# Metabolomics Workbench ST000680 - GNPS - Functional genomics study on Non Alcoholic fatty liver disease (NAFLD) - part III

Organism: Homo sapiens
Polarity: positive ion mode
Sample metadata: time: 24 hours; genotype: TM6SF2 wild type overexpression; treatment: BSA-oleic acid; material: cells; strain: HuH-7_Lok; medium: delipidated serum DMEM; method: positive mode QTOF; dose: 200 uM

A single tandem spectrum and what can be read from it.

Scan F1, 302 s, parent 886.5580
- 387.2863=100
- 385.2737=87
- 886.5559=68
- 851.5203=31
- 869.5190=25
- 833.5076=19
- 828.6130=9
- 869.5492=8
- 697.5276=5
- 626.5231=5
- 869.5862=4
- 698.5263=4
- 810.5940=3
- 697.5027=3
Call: Likely formula C50H77O10P ([M+NH4]+, ion C50H81NO10P+). Class: Glycerophospholipids. This scan alone may not settle the call. Estimated probability 0.91.
Peaks:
  387.2863 = C25H39O3+
  626.5231 = C37H73NO4P+
  698.5263 = C43H73NO4P+
  833.5076 = C50H74O8P+
  851.5203 = C50H76O9P+
  886.5559 = precursor
